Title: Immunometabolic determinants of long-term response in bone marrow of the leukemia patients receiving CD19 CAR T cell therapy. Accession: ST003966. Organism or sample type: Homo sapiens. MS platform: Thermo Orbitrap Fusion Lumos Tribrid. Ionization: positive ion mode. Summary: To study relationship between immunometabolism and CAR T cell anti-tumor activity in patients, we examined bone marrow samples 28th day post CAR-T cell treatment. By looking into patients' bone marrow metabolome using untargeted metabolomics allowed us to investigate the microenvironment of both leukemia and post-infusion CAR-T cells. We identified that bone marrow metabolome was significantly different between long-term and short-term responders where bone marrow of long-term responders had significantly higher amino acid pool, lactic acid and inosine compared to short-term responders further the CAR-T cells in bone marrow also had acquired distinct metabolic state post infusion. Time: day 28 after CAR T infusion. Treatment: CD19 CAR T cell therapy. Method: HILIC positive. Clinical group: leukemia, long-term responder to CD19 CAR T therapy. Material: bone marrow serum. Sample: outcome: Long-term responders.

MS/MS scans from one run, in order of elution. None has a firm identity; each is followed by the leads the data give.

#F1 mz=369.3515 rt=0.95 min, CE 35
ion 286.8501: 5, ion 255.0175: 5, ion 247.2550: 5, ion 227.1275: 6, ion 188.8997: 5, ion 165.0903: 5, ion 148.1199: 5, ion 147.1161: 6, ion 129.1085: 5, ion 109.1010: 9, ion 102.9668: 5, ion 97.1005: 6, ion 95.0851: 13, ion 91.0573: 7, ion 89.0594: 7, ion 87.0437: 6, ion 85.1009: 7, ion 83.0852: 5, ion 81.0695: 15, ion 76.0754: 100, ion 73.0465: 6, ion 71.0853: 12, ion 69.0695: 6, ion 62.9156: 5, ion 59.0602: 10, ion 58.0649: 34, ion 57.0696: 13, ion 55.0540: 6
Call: Ion formula C27H45+; adduct and structure open. This scan alone may not settle the call. Some main peaks are unassigned, so the spectrum may be mixed.

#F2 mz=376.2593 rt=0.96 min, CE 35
ion 342.3095: 5, ion 303.1891: 21, ion 302.1866: 5, ion 294.1894: 8, ion 293.2053: 12, ion 293.1868: 4, ion 292.2016: 4 C16H26N3O2+ (C5H8O lost), ion 276.1782: 8, ion 257.0723: 5, ion 219.1315: 10, ion 218.1286: 7 C12H16N3O+, ion 210.1314: 26, ion 209.1279: 24 C11H17N2O2+, ion 126.0546: 7 C6H8NO2+, ion 125.0704: 11 C6H9N2O+, ion 95.0851: 5 C7H11+, ion 89.0593: 5, ion 71.0852: 6 C5H11+, ion 58.0729: 22, ion 57.0696: 100 C4H9+
Call: Tentatively CC(C)(C)C(=O)Nc1cc(NC(=O)C(C)(C)C)cc(NC(=O)C(C)(C)C)c1 or a related isomer (C21H33N3O3, [M+H]+). (p = 0.52).
Ranked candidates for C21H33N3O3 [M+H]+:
  0.32 CC(C)(C)C(=O)Nc1cc(NC(=O)C(C)(C)C)cc(NC(=O)C(C)(C)C)c1
  0.06 CC(C)(C)C(=O)Nc1ccc(NC(=O)C(C)(C)C)c(NC(=O)C(C)(C)C)c1
  0.05 CC(C)(C)C(=O)Nc1cccc(NC(=O)C(C)(C)C)c1NC(=O)C(C)(C)C
  0.04 CC(C)CC(=O)Nc1cc(NC(=O)C(C)(C)C)cc(NC(=O)C(C)(C)C)c1
  0.04 N-[3,5-bis(2-methylbutanoylamino)phenyl]-2-methylbutanamide, CCC(C)C(=O)Nc1cc(NC(=O)C(C)CC)cc(NC(=O)C(C)CC)c1
  0.49 something else

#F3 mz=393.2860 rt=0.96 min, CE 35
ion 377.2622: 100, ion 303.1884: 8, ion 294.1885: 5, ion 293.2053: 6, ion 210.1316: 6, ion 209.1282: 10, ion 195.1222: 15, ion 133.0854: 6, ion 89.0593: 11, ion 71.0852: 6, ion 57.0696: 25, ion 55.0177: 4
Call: Ion formula probably C21H37N4O3+. Another ion of the same compound would help confirm this. Some main peaks are unassigned, so the spectrum may be mixed.
